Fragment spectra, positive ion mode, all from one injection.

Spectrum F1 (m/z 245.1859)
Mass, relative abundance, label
86.097, 1.000, C5H12N+ loss of C7H13NO3
93.070, 0.050, C7H9+ loss of C5H16N2O3
97.101, 0.153, C7H13+ loss of C5H12N2O3
104.053, 0.040, 
125.096, 0.151, C8H13O+ loss of C4H12N2O2
165.078, 0.327, 
185.132, 0.041, 
189.112, 0.153, 
C12H25N2O3+; most likely C12H24N2O3 as [M+H]+. No structure assigned. Likely class: Carboxylic acids and derivatives. A better scan would help confirm this. Confidence 0.90. RT 3.1 min.

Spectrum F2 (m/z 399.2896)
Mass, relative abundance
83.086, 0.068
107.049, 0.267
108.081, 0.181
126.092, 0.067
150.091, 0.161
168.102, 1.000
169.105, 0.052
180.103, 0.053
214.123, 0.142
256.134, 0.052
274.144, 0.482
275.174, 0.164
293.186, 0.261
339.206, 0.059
By mass alone: 150.091 C9H12NO+, 126.092 C7H12NO+, 108.081 C7H10N+, 107.049 C7H7O+, 83.086 C6H11+. RT 4.6 min.

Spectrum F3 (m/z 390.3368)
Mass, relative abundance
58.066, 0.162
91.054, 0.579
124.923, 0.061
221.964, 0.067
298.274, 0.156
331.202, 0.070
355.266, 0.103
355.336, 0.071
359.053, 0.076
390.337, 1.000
Ranked ion formulas (unconfirmed): C25H44NO2+ (score 0.77, explains 49%). The first would be C25H43NO2 as [M+H]+. If C25H44NO2+: main product ions: 298.274 C18H36NO2+, 91.054 C7H7+, 58.066 C3H8N+. RT 5.5 min.

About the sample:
Organism: Rattus norvegicus
Instrument: Q Exactive
Study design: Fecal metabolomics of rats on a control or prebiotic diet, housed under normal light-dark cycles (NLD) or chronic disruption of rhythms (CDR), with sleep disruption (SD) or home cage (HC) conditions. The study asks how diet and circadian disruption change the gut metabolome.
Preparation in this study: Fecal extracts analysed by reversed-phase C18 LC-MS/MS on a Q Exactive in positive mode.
This injection: setting: normal light-dark cycle; material: feces; treatment: prebiotic diet
Dataset: ONR Primary - Rat - fecal
Tags: ONR, Stool, metabolomics, sleep, GNPS
Repository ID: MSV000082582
